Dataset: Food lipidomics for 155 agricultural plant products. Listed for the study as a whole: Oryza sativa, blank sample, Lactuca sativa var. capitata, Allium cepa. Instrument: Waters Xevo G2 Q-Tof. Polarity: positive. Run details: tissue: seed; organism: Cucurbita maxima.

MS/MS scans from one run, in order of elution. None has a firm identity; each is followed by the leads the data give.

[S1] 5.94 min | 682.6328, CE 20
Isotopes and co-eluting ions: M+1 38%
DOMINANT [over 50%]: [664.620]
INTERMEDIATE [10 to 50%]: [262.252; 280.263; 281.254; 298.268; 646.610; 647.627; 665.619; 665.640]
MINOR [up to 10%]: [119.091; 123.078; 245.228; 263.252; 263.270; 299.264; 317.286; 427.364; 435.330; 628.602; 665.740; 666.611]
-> Ion C42H84NO5+, likely [M+H]+ of C42H83NO5; structure open. Class: Sphingolipids. Estimated probability 0.91.
Peak assignments: 262.252 C18H32N+; 280.263 C18H34NO+; 298.268 C22H34+•; 317.286 C22H37O+; 628.602 C42H78NO2+; 646.610 C42H80NO3+; 664.620 C42H82NO4+

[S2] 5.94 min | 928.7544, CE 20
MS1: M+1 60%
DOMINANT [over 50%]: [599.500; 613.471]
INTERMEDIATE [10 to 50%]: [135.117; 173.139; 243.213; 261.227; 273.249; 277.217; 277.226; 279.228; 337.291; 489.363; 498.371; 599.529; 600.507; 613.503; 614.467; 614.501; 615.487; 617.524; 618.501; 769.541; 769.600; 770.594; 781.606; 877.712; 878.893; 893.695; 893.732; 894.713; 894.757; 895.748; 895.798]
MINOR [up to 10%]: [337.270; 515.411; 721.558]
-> Composition C57H102NO8+; not identified further. A better scan would help confirm this. Estimated probability 0.94.
Peak assignments: 135.117 C10H15+; 277.217 C18H29O2+; 337.291 C25H37+; 498.371 C35H48NO+; 515.411 C33H55O4+; 599.500 C39H67O4+; 600.507 C39H68O4+•; 613.503 C36H69O7+; 614.467 C34H64NO8+; 614.501 C35H68NO7+; 721.558 C43H77O8+; 769.600 C48H81O7+; 770.594 C47H80NO7+; 877.712 C56H95NO6+•; 894.713 C56H96NO7+

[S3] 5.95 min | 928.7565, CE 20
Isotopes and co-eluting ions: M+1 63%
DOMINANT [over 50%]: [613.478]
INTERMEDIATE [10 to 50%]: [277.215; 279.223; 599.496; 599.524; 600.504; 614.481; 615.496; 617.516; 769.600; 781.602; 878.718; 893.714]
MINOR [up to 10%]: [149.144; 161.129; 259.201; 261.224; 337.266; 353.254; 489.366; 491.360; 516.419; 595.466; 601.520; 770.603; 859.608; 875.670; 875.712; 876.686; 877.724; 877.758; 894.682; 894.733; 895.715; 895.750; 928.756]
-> Ion formula probably C57H102NO8+.
Peak assignments: 277.215 C18H29O2+; 353.254 C17H37O7+; 491.360 C26H51O8+; 599.524 C36H71O6+; 601.520 C39H69O4+; 613.478 C39H65O5+; 615.496 C39H67O5+; 617.516 C39H69O5+; 769.600 C48H81O7+; 875.712 C57H95O6+; 878.718 C56H96NO6+; 928.756 C57H102NO8+ (precursor)

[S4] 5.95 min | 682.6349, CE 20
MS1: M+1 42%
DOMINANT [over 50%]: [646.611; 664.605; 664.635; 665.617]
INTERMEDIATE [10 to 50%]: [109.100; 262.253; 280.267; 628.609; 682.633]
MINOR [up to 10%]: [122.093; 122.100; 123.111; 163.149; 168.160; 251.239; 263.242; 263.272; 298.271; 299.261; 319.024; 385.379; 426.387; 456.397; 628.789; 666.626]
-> Ion formula probably C42H84NO5+.

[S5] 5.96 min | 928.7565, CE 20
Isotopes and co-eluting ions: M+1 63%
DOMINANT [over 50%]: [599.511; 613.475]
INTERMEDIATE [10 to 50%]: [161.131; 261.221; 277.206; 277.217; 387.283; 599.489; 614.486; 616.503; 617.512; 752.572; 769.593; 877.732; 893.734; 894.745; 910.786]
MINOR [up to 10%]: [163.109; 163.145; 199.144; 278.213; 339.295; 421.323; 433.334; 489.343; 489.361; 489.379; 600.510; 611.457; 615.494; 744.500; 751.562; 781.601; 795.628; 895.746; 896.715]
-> Composition C57H102NO8+; not identified further. A better scan would help confirm this. Estimated probability 0.94.
Peak assignments: 161.131 C12H17+; 261.221 C18H29O+; 277.206 C17H27NO2+•; 277.217 C18H29O2+; 278.213 C17H28NO2+; 489.343 C26H49O8+; 489.379 C27H53O7+; 599.489 C35H67O7+; 613.475 C38H63NO5+•; 614.486 C39H66O5+•; 615.494 C39H67O5+; 616.503 C39H68O5+•; 617.512 C39H69O5+; 769.593 C48H81O7+

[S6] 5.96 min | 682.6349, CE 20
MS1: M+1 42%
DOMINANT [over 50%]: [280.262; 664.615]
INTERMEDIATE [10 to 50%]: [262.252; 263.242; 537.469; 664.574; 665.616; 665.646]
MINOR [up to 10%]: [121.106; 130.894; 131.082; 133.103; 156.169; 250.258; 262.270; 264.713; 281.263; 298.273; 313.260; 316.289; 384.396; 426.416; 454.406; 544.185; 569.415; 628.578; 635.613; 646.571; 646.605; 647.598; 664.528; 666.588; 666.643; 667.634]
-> Ion formula probably C42H84NO5+.

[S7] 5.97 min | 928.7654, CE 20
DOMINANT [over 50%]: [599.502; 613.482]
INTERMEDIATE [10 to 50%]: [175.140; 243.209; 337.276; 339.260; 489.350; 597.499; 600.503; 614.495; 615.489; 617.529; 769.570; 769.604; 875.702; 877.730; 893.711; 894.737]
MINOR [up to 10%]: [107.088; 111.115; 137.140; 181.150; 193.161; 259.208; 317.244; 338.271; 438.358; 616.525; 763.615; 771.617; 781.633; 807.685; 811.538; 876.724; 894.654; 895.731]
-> Composition C57H102NO8+; not identified further. A better scan would help confirm this. Estimated probability 0.95.
Peak assignments: 243.209 C18H27+; 337.276 C24H35N+•; 338.271 C20H36NO3+; 438.358 C26H48NO4+; 489.350 C37H45+; 599.502 C39H67O4+; 600.503 C38H66NO4+; 613.482 C39H65O5+; 614.495 C35H68NO7+; 771.617 C48H83O7+; 781.633 C50H85O6+; 807.685 C53H91O5+; 876.724 C53H98NO8+; 894.737 C57H98O7+•

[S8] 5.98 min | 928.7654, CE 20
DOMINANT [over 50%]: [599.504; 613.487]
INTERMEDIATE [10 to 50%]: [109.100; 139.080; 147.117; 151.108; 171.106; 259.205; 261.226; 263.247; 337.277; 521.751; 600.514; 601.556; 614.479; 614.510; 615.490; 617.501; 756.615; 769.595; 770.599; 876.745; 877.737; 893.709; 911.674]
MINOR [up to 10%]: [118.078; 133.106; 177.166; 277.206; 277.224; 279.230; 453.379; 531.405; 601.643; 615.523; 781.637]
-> Composition C57H102NO8+; not identified further. A better scan would help confirm this. Estimated probability 0.94.
Peak assignments: 109.100 C8H13+; 147.117 C11H15+; 259.205 C18H27O+; 337.277 C24H35N+•; 531.405 C33H55O5+; 599.504 C39H67O4+; 600.514 C39H68O4+•; 601.556 C40H73O3+; 613.487 C39H65O5+; 614.479 C38H64NO5+; 617.501 C35H69O8+; 756.615 C47H82NO6+; 769.595 C48H81O7+; 781.637 C50H85O6+; 877.737 C53H99NO8+•

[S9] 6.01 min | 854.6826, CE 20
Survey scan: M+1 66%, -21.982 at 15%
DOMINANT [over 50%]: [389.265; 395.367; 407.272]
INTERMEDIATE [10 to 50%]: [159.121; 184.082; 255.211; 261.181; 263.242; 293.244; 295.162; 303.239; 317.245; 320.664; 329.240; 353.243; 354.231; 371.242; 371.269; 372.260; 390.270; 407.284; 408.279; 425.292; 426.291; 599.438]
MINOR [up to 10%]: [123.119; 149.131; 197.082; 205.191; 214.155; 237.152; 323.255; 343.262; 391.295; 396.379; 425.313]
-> Ion formula probably C53H92NO7+. Estimated probability 0.74.
Peak assignments: 149.131 C11H17+; 184.082 C5H14NO6+; 255.211 C19H27+; 317.245 C21H33O2+; 343.262 C23H35O2+; 371.242 C20H35O6+; 395.367 C29H47+; 407.272 C31H35+; 407.284 C27H37NO2+•; 408.279 C31H36+•; 426.291 C31H38O+•

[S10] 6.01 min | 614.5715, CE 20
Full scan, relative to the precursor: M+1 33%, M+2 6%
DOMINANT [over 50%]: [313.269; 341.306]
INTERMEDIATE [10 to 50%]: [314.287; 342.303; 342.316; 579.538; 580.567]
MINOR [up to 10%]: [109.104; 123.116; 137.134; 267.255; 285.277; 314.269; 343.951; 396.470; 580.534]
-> Composition C37H76NO5+; not identified further. Estimated probability 1.00.
Peak assignments: 123.116 C9H15+; 285.277 C18H37O2+; 314.269 C18H36NO3+; 314.287 C22H36N+; 341.306 C21H41O3+; 342.303 C20H40NO3+; 579.538 C37H71O4+; 580.534 C36H70NO4+

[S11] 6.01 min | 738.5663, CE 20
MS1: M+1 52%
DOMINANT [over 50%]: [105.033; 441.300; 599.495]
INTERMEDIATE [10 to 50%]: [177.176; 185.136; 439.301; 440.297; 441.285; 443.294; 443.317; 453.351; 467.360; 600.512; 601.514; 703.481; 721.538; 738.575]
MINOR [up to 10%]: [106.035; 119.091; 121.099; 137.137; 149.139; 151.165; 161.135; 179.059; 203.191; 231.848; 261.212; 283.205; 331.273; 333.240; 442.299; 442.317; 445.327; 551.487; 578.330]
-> Losses from the precursor: NH3 to 721.538. By mass alone: 149.139 C5H17N4O+.

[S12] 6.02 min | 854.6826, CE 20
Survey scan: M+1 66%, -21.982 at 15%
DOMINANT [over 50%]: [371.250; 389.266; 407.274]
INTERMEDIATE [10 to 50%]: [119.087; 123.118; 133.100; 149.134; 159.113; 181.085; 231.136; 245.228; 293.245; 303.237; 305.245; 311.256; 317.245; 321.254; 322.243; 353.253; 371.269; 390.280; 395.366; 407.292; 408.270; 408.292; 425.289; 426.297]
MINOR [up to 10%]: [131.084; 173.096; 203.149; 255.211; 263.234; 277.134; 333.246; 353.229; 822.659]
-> Ion formula probably C53H92NO7+. Estimated probability 0.54.
Peak assignments: 123.118 C9H15+; 133.100 C10H13+; 173.096 C12H13O+; 181.085 C10H13O3+; 231.136 C15H19O2+; 245.228 C18H29+; 255.211 C19H27+; 305.245 C20H33O2+; 311.256 C19H35O3+; 353.253 C17H37O7+; 390.280 C27H36NO+; 395.366 C29H47+; 407.274 C31H35+; 407.292 C28H39O2+; 408.270 C30H34N+; 408.292 C27H38NO2+; 425.289 C24H41O6+; 822.659 C52H88NO6+

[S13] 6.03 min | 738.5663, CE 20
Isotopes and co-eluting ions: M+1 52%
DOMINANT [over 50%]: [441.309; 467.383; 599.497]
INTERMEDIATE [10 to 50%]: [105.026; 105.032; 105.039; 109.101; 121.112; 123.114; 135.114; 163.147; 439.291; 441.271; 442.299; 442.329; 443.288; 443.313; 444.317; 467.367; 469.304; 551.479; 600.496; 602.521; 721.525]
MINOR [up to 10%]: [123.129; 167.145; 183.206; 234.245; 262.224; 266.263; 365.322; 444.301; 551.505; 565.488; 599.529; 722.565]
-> By mass alone: 109.101 C8H13+.

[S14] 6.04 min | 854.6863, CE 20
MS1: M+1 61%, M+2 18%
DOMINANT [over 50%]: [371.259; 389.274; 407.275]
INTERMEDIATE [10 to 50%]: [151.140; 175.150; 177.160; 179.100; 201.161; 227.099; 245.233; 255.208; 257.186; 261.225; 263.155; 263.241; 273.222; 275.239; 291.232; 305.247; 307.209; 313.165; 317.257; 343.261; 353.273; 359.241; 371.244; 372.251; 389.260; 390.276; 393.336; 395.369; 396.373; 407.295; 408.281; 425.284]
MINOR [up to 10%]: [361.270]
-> Ion formula probably C53H92NO7+. Estimated probability 0.57.
Peak assignments: 273.222 C19H29O+; 275.239 C19H31O+; 291.232 C19H31O2+; 305.247 C20H33O2+; 307.209 C15H31O6+; 313.165 C16H25O6+; 343.261 C23H35O2+; 353.273 C24H35NO+•; 359.241 C19H35O6+; 371.244 C20H35O6+; 371.259 C24H35O3+; 389.274 C27H35NO+•; 393.336 C25H45O3+; 395.369 C29H47+; 396.373 C29H48+•; 407.275 C31H35+; 407.295 C28H39O2+; 425.284 C31H37O+

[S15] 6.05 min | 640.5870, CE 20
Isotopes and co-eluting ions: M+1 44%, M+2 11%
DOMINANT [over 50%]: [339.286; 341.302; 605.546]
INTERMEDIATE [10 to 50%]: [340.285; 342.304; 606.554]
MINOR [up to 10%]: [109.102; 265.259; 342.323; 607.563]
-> Composition C39H78NO5+; not identified further. Estimated probability 1.00.
Peak assignments: 109.102 C8H13+; 340.285 C20H38NO3+; 341.302 C21H41O3+; 605.546 C39H73O4+

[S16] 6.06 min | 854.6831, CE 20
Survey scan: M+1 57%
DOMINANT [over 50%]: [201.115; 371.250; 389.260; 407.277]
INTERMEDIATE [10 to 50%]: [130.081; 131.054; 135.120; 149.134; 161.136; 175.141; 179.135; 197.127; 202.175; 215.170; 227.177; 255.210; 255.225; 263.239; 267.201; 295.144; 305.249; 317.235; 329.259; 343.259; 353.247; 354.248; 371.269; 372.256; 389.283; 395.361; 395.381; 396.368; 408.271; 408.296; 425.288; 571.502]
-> Ion formula probably C53H92NO7+.
